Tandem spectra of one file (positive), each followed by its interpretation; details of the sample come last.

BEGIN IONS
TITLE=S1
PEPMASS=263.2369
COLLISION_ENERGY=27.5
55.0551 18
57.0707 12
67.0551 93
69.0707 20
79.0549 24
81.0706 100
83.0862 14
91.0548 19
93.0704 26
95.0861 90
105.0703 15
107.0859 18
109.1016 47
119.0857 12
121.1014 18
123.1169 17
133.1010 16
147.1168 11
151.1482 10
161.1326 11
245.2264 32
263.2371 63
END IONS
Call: Losses from the precursor: H2O to 245.2264. Composition C18H31O+; not identified further. Class: Fatty Acyls.

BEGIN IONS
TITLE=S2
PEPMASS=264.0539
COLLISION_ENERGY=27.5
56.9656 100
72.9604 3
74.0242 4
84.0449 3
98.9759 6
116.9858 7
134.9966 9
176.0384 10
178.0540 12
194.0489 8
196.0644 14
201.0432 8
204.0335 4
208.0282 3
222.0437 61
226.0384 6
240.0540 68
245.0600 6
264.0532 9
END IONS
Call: Reads as calcium adduct ion (CaC11H14NO4+).

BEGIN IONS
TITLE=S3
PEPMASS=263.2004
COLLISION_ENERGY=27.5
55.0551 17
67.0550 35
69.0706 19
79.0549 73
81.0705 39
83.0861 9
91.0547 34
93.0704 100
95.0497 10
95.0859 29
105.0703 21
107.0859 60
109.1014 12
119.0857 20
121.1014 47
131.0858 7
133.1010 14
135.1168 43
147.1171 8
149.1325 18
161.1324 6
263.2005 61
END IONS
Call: Tentatively the lipid FA 17:3;O (C17H28O3, [M+H-H2O]+).

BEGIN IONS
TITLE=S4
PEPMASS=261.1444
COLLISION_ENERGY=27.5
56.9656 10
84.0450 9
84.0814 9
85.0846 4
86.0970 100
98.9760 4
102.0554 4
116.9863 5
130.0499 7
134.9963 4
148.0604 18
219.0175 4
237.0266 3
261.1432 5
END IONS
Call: Likely Leu-Glu, CC(C)CC(N)C(=O)NC(CCC(=O)O)C(=O)O or a close isomer (C11H20N2O5, [M+H]+). Class: Carboxylic acids and derivatives.
Possible structures for C11H20N2O5 [M+H]+ (probability): Isoleucylglutamate, CCC(C)C(N)C(=O)NC(CCC(=O)O)C(=O)O 16% | Leu-Glu, CC(C)CC(N)C(=O)NC(CCC(=O)O)C(=O)O 8% | not listed 76%

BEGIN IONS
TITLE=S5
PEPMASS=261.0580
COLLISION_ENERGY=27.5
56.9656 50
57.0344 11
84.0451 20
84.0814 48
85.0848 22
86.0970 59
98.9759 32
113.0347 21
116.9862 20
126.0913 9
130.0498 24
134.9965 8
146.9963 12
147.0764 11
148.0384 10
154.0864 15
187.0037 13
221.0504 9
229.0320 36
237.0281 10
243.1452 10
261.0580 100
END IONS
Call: Losses from the precursor: CH4O to 229.0320. By mass alone: 130.0498 C5H8NO3+, 113.0347 C4H5N2O2+. Formula: undetermined. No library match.

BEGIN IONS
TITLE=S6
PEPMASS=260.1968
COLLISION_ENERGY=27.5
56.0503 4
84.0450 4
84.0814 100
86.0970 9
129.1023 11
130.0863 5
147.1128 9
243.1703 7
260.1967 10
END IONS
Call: [M+H]+ of C12H25N3O3; a weak lead is H-Lys-Leu-OH, CC(C)CC(NC(=O)C(N)CCCCN)C(=O)O or something close to it.
Possible structures for C12H25N3O3 [M+H]+ (probability): H-Lys-Leu-OH, CC(C)CC(NC(=O)C(N)CCCCN)C(=O)O 56% | Lysyl-Isoleucine, CCC(C)C(NC(=O)C(N)CCCCN)C(=O)O 4% | not listed 40%

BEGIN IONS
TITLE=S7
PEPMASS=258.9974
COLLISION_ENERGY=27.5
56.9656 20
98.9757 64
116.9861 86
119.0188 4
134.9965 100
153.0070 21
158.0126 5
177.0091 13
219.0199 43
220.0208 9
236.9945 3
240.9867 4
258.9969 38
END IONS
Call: Reads as inorganic or metal-containing ion.

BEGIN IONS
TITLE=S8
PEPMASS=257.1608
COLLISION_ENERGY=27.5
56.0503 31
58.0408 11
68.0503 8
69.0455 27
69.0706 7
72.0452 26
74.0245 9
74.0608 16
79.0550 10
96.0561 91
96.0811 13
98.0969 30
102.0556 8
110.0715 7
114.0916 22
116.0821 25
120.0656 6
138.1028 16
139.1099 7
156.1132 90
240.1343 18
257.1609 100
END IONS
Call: Losses from the precursor: NH3 to 240.1343. Ion C11H21N4O3+, likely [M+H]+ of C11H20N4O3; structure open. Class: Carboxylic acids and derivatives.

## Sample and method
Organism listed for the study: Sesbania cannabina
Instrument: Q Exactive
Title: Reference metabolome of Sesbania cannabina, several tissues, redundant spectra removed
